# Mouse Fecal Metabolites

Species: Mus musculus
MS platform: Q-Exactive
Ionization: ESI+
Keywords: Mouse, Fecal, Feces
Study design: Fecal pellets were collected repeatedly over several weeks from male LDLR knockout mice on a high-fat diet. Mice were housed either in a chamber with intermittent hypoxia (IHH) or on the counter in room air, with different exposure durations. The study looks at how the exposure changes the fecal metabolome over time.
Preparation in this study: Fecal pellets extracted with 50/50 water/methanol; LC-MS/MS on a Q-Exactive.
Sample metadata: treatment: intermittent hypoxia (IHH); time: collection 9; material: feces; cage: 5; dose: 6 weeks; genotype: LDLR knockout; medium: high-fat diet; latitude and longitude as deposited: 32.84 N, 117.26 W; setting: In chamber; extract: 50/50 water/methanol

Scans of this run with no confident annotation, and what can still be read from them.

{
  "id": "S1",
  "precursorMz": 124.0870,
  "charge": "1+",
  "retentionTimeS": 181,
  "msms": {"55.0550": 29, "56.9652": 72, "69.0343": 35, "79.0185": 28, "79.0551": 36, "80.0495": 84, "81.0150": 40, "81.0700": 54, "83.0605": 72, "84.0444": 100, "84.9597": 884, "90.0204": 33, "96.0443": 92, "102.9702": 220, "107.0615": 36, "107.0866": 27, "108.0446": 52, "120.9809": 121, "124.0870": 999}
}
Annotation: Ion formula probably C6H10N3+.

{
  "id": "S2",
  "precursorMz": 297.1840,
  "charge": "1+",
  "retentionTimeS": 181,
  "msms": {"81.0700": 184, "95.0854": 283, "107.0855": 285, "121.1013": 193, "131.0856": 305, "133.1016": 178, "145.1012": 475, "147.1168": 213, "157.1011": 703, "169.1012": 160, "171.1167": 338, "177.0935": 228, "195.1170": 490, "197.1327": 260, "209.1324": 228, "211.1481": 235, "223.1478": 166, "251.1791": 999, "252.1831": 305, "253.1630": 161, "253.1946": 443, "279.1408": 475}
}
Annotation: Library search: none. Formula: undetermined. Mass differences fit CO2 to 253.1946, CH2O2 to 251.1791. Low-mass fragments fit 171.1167 C13H15+, 169.1012 C13H13+, 157.1011 C12H13+, 147.1168 C11H15+, 145.1012 C11H13+, 133.1016 C10H13+, 131.0856 C10H11+, 121.1013 C9H13+, 107.0855 C8H11+, 95.0854 C7H11+, 81.0700 C6H9+.

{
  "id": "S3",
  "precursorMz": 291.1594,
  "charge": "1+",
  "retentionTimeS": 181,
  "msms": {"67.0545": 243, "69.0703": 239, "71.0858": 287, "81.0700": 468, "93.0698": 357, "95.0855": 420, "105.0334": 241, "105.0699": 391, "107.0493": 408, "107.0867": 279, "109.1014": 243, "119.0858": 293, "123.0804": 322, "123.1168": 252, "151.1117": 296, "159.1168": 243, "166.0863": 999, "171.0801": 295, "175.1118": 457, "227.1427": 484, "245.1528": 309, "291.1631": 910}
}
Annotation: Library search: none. Formula: undetermined. Mass differences fit CH2O2 + H2O to 227.1427, C5H8O4 to 159.1168. Low-mass fragments fit 159.1168 C12H15+, 123.1168 C9H15+, 119.0858 C9H11+, 109.1014 C8H13+, 105.0699 C8H9+, 95.0855 C7H11+, 93.0698 C7H9+, 81.0700 C6H9+, 71.0858 C5H11+, 69.0703 C5H9+, 67.0545 C5H7+.

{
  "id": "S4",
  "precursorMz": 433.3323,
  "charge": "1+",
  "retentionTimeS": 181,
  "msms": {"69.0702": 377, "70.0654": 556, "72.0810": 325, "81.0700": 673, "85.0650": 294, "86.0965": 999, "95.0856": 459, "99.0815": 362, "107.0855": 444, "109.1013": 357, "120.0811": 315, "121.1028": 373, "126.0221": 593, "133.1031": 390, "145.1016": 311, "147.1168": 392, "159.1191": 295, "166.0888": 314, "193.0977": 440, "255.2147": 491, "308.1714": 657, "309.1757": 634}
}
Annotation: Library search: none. Formula: undetermined. Low-mass fragments fit 147.1168 C11H15+, 145.1016 C11H13+, 120.0811 C8H10N+, 109.1013 C8H13+, 107.0855 C8H11+, 99.0815 C6H11O+, 95.0856 C7H11+, 86.0965 C5H12N+, 81.0700 C6H9+, 72.0810 C4H10N+, 70.0654 C4H8N+, 69.0702 C5H9+. Often a marker: 120.0811 (phenylalanine immonium), 86.0965 (leucine or isoleucine immonium), 70.0654 (proline immonium); isomers are possible.

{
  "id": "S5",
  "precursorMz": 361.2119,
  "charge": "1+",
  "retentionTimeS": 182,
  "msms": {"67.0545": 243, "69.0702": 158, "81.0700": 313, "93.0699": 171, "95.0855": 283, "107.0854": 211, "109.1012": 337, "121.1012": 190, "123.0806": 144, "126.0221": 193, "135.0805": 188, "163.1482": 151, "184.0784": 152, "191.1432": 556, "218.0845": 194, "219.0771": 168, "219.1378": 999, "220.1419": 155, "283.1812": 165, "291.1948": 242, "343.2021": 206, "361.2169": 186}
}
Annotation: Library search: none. Tentative formulas, best first: C20H29N2O4+ (score 0.72, explains 92%). Top candidate: [M+H]+ of C20H28N2O4. Under C20H29N2O4+: peaks explained: 343.2021 C20H27N2O3+, 291.1948 C18H27O3+, 283.1812 C18H23N2O+, 219.1378 C14H19O2+, 219.0771 C11H11N2O3+, 191.1432 C13H19O+, 163.1482 C12H19+, 135.0805 C9H11O+, 123.0806 C8H11O+, 121.1012 C9H13+, 109.1012 C8H13+, 107.0854 C8H11+, 95.0855 C7H11+, 93.0699 C7H9+, 81.0700 C6H9+, 69.0702 C5H9+, 67.0545 C5H7+. Mass differences fit H2O to 343.2021.

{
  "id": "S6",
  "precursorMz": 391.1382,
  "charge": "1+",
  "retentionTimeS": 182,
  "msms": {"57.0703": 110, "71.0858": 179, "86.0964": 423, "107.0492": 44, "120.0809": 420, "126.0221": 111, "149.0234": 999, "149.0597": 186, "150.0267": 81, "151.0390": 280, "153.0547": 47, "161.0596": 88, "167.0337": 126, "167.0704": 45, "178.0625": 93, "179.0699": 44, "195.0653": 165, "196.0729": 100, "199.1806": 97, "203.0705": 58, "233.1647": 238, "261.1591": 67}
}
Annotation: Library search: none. Formula: undetermined. Low-mass fragments fit 120.0809 C8H10N+, 86.0964 C5H12N+, 71.0858 C5H11+, 57.0703 C4H9+. Often a marker: 120.0809 (phenylalanine immonium), 86.0964 (leucine or isoleucine immonium); isomers are possible.

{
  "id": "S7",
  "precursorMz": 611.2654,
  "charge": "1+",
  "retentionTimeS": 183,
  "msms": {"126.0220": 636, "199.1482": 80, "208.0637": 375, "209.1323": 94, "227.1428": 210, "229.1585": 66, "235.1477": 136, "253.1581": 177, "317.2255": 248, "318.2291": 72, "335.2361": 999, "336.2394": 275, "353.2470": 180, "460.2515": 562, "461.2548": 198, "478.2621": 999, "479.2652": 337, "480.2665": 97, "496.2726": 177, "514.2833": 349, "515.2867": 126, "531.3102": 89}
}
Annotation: Likely formula C26H43NO10S2 ([M+NH4]+, ion C26H47N2O10S2+). Likely class: Steroids and steroid derivatives. Estimated probability 0.84.
Annotated peaks: 531.3102 C26H47N2O7S+ (SO3 lost) | 514.2833 C26H44NO7S+ (H3NO3S lost) | 478.2621 C22H40NO10+ | 460.2515 C22H38NO9+ | 229.1585 C16H21O+ | 227.1428 C16H19O+ | 208.0637 C7H14NO4S+ | 199.1482 C15H19+ | 126.0220 C2H8NO3S+

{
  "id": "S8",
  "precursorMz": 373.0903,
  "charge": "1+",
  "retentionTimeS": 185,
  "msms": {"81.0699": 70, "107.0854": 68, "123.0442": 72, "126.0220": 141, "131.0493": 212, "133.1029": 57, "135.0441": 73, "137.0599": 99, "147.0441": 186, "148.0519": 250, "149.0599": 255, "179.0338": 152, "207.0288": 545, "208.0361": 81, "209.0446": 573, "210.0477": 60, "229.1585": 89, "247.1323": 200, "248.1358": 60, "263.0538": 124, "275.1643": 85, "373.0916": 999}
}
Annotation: Tentatively COc1c2c(cc3ccc(=O)oc13)OC(c1ccc(O)c(O)c1)C(CO)O2 or a related isomer (C19H16O8, [M+H]+). Likely class: Coumarinolignans. Estimated probability 0.52.
Chance of each structure for C19H16O8 [M+H]+: COc1c2c(cc3ccc(=O)oc13)OC(c1ccc(O)c(O)c1)C(CO)O2 (0.12) | COc1cc2ccc(=O)oc2c2c1OC(c1ccc(O)c(O)c1)C(CO)O2 (in silico) (0.05) | COc1cc2ccc(=O)oc2c2c1OC(CO)C(c1ccc(O)c(O)c1)O2 (in silico) (0.03) | none of these (0.80)
Annotated peaks: 373.0916 C19H17O8+ precursor | 263.0538 C13H11O6+ | 209.0446 C10H9O5+ | 208.0361 C10H8O5+• | 207.0288 C10H7O5+ | 179.0338 C9H7O4+ | 149.0599 C9H9O2+ | 148.0519 C9H8O2+• | 147.0441 C9H7O2+ | 137.0599 C8H9O2+ | 135.0441 C8H7O2+ | 131.0493 C9H7O+ | 123.0442 C7H7O2+ | 107.0854 C8H11+ | 81.0699 C6H9+
